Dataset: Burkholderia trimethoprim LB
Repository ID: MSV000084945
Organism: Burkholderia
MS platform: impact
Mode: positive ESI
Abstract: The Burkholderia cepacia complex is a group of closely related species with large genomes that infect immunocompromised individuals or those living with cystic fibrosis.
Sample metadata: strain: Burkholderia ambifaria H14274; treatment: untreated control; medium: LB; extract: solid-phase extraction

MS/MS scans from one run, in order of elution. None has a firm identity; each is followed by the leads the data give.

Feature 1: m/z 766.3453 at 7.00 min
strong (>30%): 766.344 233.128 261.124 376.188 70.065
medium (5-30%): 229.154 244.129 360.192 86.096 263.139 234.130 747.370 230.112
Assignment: Low-mass fragments fit 86.096 C5H12N+, 70.065 C4H8N+. No confident formula. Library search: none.

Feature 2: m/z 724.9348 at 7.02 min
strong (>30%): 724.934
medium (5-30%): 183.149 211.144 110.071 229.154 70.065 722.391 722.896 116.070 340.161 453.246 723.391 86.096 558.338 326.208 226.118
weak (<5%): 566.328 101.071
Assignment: Low-mass fragments fit 116.070 C5H10NO2+, 110.071 C5H8N3+, 101.071 C4H9N2O+, 86.096 C5H12N+, 70.065 C4H8N+. No confident formula. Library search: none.

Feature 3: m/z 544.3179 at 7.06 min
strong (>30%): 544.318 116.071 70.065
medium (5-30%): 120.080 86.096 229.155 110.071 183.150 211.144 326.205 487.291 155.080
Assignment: Low-mass fragments fit 120.080 C8H10N+, 116.071 C5H10NO2+, 86.096 C5H12N+, 70.065 C4H8N+. Tentative formulas, best first: C30H46N3O4S+ (94% of fragment height). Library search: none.

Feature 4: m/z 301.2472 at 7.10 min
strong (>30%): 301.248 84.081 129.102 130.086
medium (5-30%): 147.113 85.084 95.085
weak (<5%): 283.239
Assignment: [M+H]+ of C16H32N2O3; best candidate, uncertain: Lys-C10:0, CCCCCCCCCC(=O)NC(CCCCN)C(=O)O. (p = 0.66).
Chance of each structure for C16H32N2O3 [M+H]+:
Lys-C10:0, CCCCCCCCCC(=O)NC(CCCCN)C(=O)O: 0.66
not listed: 0.34
Annotated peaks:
84.081: C5H10N+
95.085: C7H11+
129.102: C6H13N2O+
130.086: C6H12NO2+
147.113: C6H15N2O2+
283.239: C16H31N2O2+
301.248: precursor

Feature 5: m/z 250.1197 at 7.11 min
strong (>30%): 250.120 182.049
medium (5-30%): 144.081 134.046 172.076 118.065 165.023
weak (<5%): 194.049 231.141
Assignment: Tentative composition C15H17NNaO+. This ion alone may not settle the call.

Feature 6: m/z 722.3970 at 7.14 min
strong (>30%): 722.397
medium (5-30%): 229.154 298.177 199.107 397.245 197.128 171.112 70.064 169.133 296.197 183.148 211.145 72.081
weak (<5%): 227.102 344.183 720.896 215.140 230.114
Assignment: Low-mass fragments fit 72.081 C4H10N+, 70.064 C4H8N+. No confident formula. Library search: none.

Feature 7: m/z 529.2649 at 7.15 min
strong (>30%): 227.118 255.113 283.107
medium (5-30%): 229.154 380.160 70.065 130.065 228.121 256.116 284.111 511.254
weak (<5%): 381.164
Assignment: Likely formula C27H36N4O7 ([M+H]+, ion C27H37N4O7+). This ion alone may not settle the call. (p = 0.80).
Annotated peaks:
70.065: C4H8N+
130.065: C9H8N+
227.118: C14H15N2O+
255.113: C15H15N2O2+
283.107: C16H15N2O3+
380.160: C21H22N3O4+
511.254: C27H35N4O6+

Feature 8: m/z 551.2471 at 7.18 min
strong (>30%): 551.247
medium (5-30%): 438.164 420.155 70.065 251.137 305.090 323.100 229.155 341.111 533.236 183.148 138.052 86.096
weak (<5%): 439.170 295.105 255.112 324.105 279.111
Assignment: Likely formula C27H36N4O7 ([M+Na]+, ion C27H36N4NaO7+). A better scan would help confirm this. (p = 0.80).
Annotated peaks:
70.065: C4H8N+
86.096: C5H12N+
255.112: C15H15N2O2+
295.105: C15H16N2NaO3+
305.090: C16H14N2NaO3+
323.100: C16H16N2NaO4+
533.236: C27H34N4NaO6+
551.247: precursor

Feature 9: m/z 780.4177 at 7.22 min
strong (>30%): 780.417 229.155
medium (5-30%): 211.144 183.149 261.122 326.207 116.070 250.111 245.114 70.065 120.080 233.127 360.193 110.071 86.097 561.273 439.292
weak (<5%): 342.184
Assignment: Low-mass fragments fit 120.080 C8H10N+, 116.070 C5H10NO2+, 110.071 C5H8N3+, 86.097 C5H12N+, 70.065 C4H8N+. No confident formula. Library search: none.

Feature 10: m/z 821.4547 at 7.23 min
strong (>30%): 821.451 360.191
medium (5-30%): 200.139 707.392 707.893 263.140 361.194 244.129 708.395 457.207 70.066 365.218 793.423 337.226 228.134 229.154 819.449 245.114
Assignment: Losses from the precursor: C2H4 to 793.423. Low-mass fragments fit 70.066 C4H8N+. No confident formula. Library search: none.

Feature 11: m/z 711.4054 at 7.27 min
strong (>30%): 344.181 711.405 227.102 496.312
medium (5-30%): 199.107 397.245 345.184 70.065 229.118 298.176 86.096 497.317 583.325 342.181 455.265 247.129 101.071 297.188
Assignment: Low-mass fragments fit 101.071 C4H9N2O+, 86.096 C5H12N+, 70.065 C4H8N+. No confident formula. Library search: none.

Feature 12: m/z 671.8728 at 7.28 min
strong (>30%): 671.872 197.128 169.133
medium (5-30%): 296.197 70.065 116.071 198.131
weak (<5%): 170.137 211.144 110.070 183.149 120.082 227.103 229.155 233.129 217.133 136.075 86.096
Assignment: Low-mass fragments fit 169.133 C9H17N2O+, 116.071 C5H10NO2+, 110.070 C5H8N3+, 86.096 C5H12N+, 70.065 C4H8N+. No confident formula. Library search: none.

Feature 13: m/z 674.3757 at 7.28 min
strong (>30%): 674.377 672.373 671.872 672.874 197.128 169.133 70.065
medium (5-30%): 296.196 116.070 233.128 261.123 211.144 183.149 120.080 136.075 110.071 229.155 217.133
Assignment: Low-mass fragments fit 120.080 C8H10N+, 116.070 C5H10NO2+, 70.065 C4H8N+. No confident formula. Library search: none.

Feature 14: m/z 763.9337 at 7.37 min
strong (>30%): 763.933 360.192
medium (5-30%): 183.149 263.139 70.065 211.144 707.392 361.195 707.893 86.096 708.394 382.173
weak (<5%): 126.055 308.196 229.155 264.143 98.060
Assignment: Low-mass fragments fit 126.055 C6H8NO2+, 86.096 C5H12N+, 70.065 C4H8N+. No confident formula. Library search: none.

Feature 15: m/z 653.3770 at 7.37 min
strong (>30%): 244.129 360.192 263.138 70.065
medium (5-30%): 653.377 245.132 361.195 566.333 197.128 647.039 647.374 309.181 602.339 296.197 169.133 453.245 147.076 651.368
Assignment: Low-mass fragments fit 147.076 C5H11N2O3+, 70.065 C4H8N+. No confident formula. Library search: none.

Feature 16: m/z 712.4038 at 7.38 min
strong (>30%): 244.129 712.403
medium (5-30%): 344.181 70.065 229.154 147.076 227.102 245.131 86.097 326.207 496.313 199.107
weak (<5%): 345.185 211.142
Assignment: Low-mass fragments fit 86.097 C5H12N+, 70.065 C4H8N+. No confident formula. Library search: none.

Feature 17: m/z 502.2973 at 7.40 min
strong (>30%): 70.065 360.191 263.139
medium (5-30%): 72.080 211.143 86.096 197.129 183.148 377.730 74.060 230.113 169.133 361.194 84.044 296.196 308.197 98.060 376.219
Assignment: Low-mass fragments fit 169.133 C9H17N2O+, 86.096 C5H12N+, 84.044 C4H6NO+, 74.060 C3H8NO+, 72.080 C4H10N+, 70.065 C4H8N+. No confident formula. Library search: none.

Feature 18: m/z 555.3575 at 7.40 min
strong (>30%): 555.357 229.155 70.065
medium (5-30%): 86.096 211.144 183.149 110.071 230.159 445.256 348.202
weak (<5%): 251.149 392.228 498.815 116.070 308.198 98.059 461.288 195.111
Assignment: Low-mass fragments fit 116.070 C5H10NO2+, 86.096 C5H12N+, 70.065 C4H8N+. No confident formula. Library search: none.

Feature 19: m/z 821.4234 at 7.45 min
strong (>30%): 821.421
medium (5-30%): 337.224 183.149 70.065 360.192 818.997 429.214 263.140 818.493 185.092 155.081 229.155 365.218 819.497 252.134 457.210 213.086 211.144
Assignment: Tentative composition C41H57N8O10+. (p = 0.61).
Annotated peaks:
70.065: C4H8N+
155.081: C7H11N2O2+
185.092: C8H13N2O3+
211.144: C11H19N2O2+
213.086: C9H13N2O4+
252.134: C12H18N3O3+
263.140: C14H19N2O3+
821.421: precursor

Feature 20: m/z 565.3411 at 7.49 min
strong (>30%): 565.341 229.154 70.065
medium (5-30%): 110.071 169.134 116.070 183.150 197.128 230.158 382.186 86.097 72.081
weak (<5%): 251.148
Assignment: Low-mass fragments fit 169.134 C9H17N2O+, 116.070 C5H10NO2+, 86.097 C5H12N+, 72.081 C4H10N+, 70.065 C4H8N+. No confident formula. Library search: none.

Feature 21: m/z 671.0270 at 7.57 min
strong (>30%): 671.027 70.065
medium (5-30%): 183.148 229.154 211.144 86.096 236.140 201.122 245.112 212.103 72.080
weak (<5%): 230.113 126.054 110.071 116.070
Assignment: Low-mass fragments fit 116.070 C5H10NO2+, 110.071 C5H8N3+, 86.096 C5H12N+, 72.080 C4H10N+, 70.065 C4H8N+. No confident formula. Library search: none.

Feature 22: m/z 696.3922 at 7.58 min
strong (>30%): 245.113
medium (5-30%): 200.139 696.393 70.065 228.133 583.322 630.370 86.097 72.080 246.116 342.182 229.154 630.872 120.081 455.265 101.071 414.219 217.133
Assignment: Tentative composition C32H54N7O10+. A better scan would help confirm this. (p = 0.60).
Annotated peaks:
70.065: C4H8N+
72.080: C4H10N+
86.097: C5H12N+
101.071: C4H9N2O+
120.081: C8H10N+
200.139: C9H18N3O2+
217.133: C13H17N2O+
228.133: C10H18N3O3+
414.219: C14H32N5O9+
630.370: C29H52N5O10+
696.393: precursor

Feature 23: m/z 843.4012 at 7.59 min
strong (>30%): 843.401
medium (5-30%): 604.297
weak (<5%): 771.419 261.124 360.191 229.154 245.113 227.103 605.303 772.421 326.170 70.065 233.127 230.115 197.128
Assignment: Tentative composition C41H56N8NaO10+. This ion alone may not settle the call. (p = 0.67).
Annotated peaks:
70.065: C4H8N+
197.128: C10H17N2O2+
233.127: C13H17N2O2+
843.401: precursor

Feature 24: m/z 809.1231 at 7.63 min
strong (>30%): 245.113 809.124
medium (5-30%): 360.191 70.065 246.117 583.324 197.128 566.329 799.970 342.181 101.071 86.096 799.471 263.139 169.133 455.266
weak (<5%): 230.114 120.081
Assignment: Low-mass fragments fit 101.071 C4H9N2O+, 86.096 C5H12N+, 70.065 C4H8N+. No confident formula. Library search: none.

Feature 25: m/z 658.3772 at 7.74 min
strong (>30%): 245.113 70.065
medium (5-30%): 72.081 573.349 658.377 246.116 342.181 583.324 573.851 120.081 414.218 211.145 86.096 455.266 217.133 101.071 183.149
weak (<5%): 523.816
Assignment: Low-mass fragments fit 120.081 C8H10N+, 101.071 C4H9N2O+, 86.096 C5H12N+, 72.081 C4H10N+, 70.065 C4H8N+. No confident formula. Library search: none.
